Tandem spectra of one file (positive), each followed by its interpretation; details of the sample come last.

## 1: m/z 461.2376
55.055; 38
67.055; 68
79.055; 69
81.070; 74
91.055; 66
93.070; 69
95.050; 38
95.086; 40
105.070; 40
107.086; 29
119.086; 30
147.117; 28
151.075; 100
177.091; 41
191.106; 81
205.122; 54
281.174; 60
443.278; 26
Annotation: Ion C22H37O10+, likely [M+H]+ of C22H36O10; structure open. Collision energy 27.5.
Assigned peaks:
55.055 C4H7+
67.055 C5H7+
79.055 C6H7+
81.070 C6H9+
91.055 C7H7+
93.070 C7H9+
95.050 C6H7O+
95.086 C7H11+
105.070 C8H9+
107.086 C8H11+
119.086 C9H11+
147.117 C11H15+
151.075 C9H11O2+
177.091 C11H13O2+
191.106 C12H15O2+
205.122 C13H17O2+

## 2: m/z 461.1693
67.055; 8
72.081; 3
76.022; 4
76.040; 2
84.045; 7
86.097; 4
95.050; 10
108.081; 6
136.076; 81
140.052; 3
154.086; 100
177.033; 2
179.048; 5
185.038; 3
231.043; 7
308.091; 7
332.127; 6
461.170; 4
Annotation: Fragments with one fitting formula: 154.086 C8H12NO2+, 136.076 C8H10NO+, 108.081 C7H10N+, 95.050 C6H7O+, 84.045 C4H6NO+. Tentative formulas, best first: C18H29N4O8S+ 0.15. Collision energy 27.5.

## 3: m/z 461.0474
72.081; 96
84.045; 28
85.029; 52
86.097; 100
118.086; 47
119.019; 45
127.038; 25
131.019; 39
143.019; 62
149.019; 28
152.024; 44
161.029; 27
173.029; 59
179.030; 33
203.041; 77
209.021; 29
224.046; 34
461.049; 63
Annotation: Fragments with one fitting formula: 118.086 C5H12NO2+, 86.097 C5H12N+, 85.029 C4H5O2+, 84.045 C4H6NO+. Collision energy 27.5.

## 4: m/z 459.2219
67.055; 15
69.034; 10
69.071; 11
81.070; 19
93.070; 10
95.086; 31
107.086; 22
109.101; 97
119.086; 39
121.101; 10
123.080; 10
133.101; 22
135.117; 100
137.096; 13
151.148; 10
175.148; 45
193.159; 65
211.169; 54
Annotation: Tentatively CC1=CC(=O)CC(C)(C)C1CCC(C)OC1OC(COC(=O)CC(=O)O)C(O)C(O)C1O or a related isomer (C22H34O10, [M+H]+). Likely class: Fatty Acyls. Collision energy 27.5.
Candidates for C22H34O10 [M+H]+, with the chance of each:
68% CC1=CC(=O)CC(C)(C)C1CCC(C)OC1OC(COC(=O)CC(=O)O)C(O)C(O)C1O
32% something else
Assigned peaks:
67.055 C5H7+
69.034 C4H5O+
69.071 C5H9+
81.070 C6H9+
93.070 C7H9+
95.086 C7H11+
107.086 C8H11+
109.101 C8H13+
119.086 C9H11+
121.101 C9H13+
123.080 C8H11O+
133.101 C10H13+
135.117 C10H15+
137.096 C9H13O+
151.148 C11H19+
175.148 C13H19+
193.159 C13H21O+
211.169 C13H23O2+

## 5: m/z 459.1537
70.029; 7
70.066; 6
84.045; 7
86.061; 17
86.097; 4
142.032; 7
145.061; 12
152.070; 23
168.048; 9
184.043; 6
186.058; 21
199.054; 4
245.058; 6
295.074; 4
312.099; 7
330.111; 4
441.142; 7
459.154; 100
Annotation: Mass differences fit C5H7NO3 to 330.111. Fragments with one fitting formula: 152.070 C8H10NO2+, 145.061 C5H9N2O3+, 86.097 C5H12N+, 86.061 C4H8NO+, 84.045 C4H6NO+, 70.066 C4H8N+. Tentative formulas, best first: C18H27N4O8S+ 0.41. Collision energy 27.5.

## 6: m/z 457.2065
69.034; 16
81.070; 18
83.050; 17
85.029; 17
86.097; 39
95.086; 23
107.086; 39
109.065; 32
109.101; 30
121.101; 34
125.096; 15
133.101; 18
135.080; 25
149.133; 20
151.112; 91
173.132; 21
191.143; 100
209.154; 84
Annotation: Mass differences fit C12H20O10 to 133.101. Fragments with one fitting formula: 173.132 C13H17+, 151.112 C10H15O+, 149.133 C11H17+, 135.080 C9H11O+, 133.101 C10H13+, 125.096 C8H13O+, 121.101 C9H13+, 109.101 C8H13+, 109.065 C7H9O+, 107.086 C8H11+, 95.086 C7H11+, 86.097 C5H12N+, 85.029 C4H5O2+, 83.050 C5H7O+, 81.070 C6H9+. Collision energy 27.5.

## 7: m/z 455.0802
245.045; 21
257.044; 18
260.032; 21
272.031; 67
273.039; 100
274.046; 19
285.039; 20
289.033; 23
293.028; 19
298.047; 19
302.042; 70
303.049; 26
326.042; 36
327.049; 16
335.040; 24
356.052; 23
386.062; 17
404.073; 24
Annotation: Mass differences fit C6H10O5 to 293.028. Tentative formulas, best first: C13H20N4O12P+ 0.32. Collision energy 27.5.

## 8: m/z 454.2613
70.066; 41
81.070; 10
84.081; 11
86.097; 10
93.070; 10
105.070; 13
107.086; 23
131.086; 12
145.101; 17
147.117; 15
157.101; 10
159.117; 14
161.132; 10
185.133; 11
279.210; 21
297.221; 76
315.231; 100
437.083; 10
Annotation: Best ion formula, uncertain: C24H40NO5S+. Collision energy 27.5.
Assigned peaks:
70.066 C4H8N+
81.070 C6H9+
84.081 C5H10N+
86.097 C5H12N+
93.070 C7H9+
105.070 C8H9+
107.086 C8H11+
131.086 C10H11+
145.101 C11H13+
147.117 C11H15+
157.101 C12H13+
159.117 C12H15+
161.132 C12H17+
185.133 C14H17+
279.210 C21H27+
297.221 C21H29O+
315.231 C21H31O2+

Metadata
Source given for the study: Bombax ceiba
Mass spectrometer: Q Exactive
Dataset: Reference metabolome of Bombax ceiba, several tissues, redundant spectra removed
